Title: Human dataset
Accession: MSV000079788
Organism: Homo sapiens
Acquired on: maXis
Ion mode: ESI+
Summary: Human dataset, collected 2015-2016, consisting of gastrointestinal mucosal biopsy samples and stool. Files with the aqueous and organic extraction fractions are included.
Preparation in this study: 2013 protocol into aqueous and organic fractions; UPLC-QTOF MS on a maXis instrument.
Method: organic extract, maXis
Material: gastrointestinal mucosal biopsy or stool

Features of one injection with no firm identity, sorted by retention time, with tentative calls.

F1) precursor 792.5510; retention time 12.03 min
146.9819 42
147.9834 4
184.0738 100 C5H15NO4P+
185.0787 11
209.1924 4
222.0863 9
238.0832 5 C8H17NO5P+
263.2446 4
351.2323 6
441.2495 4
484.4272 4
587.5049 14 C38H67O4+
588.5089 6
609.4865 26
610.4910 10
649.5176 7
651.5225 8
651.5677 5
733.4756 22 C42H70O8P+ loss of C3H9N
733.5684 4
734.4825 9
792.5544 19 C45H79NO8P+ precursor
Assignment: Ion C45H79NO8P+, likely [M+H]+ of C45H78NO8P; structure open.

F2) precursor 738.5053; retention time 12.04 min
120.9659 7
125.0016 4
164.0078 18
184.0737 100 C5H15NO4P+
185.0763 31
186.0773 24
187.0803 4
293.2787 3
313.2731 4 C19H37O3+
359.2578 4
378.2820 4
575.5125 5
576.5058 3
597.4863 7
598.4832 4
599.5025 6 C39H67O4+ loss of C2H6NO4P
600.5099 4
601.5256 3
695.4630 9 C39H68O8P+ loss of C2H5N
734.5543 3
735.5620 4
738.5009 7 C41H73NO8P+ precursor
Assignment: Best ion formula, uncertain: C41H73NO8P+. Likely class: Glycerophospholipids.

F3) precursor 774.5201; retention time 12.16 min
107.0834 8
108.0870 4
119.0826 8
131.0831 4
133.0991 6
135.1166 7 C10H15+
159.1144 5
161.1280 7
183.1138 4
184.0681 53
185.0704 5
186.0757 4 C8H12NO4+
292.2900 9
305.2719 10
385.2621 100
386.2658 26
387.2617 5 C19H41NaO4P+
390.2668 25
391.2690 9
476.2944 4
634.5032 7
637.5005 6
Assignment: Best ion formula, uncertain: C39H78NNaO10P+. Another ion of the same compound would help confirm this.

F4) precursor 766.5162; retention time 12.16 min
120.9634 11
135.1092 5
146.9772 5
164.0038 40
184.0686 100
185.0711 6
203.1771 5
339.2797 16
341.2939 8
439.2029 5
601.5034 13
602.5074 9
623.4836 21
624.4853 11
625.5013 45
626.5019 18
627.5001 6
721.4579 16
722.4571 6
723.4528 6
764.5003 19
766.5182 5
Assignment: Precursor loses C2H7N to 721.4579, C2H8NO4P to 625.5013. Formula: undetermined. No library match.

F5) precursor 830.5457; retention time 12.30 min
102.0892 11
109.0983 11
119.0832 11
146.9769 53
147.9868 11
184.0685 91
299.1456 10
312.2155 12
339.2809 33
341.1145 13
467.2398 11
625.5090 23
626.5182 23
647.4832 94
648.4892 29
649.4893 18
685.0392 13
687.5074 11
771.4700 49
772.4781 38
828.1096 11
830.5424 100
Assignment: Precursor loses C3H9N to 771.4700. Formula: undetermined. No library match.

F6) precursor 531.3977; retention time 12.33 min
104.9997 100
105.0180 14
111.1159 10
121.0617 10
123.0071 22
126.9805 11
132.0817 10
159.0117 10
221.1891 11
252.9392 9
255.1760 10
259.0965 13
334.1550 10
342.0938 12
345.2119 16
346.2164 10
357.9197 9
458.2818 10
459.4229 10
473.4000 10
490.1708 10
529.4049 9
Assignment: Low-mass fragments fit 132.0817 C9H10N+, 111.1159 C8H15+, 105.0180 C3H5O4+. Formula: undetermined. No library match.

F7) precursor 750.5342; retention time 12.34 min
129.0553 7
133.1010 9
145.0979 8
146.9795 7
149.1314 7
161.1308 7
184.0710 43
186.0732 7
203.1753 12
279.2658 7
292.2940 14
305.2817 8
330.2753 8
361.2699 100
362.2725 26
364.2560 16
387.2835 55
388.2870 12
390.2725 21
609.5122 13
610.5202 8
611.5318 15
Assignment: Composition C43H77NO7P+; not identified further. A better scan would help confirm this.

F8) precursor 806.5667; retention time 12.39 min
135.1168 2
146.9820 100 C2H5NaO4P+
147.9864 2
184.0731 35
263.2381 2
265.2517 3
465.2362 6 C23H39NaO6P+
467.2516 4
468.2532 2
504.3403 2
601.5178 34
602.5198 9
603.5320 3
623.4988 66
624.5035 29
625.5073 6
747.4935 50 C41H73NaO8P+ loss of C3H9N
748.4940 26 C40H72NNaO8P+ loss of C4H10
749.4997 6
806.5669 73 C44H82NNaO8P+ precursor
Assignment: Best ion formula, uncertain: C44H82NNaO8P+. Likely class: Glycerophospholipids.

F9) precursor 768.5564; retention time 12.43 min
107.0891 3
146.9835 15 C4H4O4P+
159.1219 2
163.1475 2
184.0740 100 C5H15NO4P+
185.0768 13
186.0760 3
265.2530 2
332.2998 3
333.2954 3
337.2736 2
339.2857 2
504.3486 3
563.5057 4
585.4902 15
586.4927 6
627.5356 21 C41H71O4+ loss of C2H8NO4P
628.5413 8
709.4742 6 C40H70O8P+ loss of C3H9N
710.4802 6 C39H69NO8P+ loss of C4H10
766.5770 6
768.5504 7 C43H79NO8P+ precursor
Assignment: Best ion formula, uncertain: C43H79NO8P+. Likely class: Glycerophospholipids.

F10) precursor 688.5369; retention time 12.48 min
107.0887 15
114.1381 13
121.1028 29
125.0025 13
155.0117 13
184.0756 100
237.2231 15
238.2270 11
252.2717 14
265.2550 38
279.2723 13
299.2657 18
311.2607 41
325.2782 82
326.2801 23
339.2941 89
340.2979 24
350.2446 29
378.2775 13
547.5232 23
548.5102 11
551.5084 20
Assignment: Precursor loses C2H8NO4P to 547.5232. Formula: undetermined. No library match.

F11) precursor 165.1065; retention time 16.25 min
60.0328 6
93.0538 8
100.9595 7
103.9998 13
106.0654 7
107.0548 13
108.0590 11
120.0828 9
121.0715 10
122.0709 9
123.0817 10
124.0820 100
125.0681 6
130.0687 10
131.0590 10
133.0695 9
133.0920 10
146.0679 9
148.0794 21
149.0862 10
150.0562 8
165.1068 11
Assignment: Precursor loses NH3 to 148.0794, H2O + NH3 to 130.0687. Formula: undetermined. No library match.
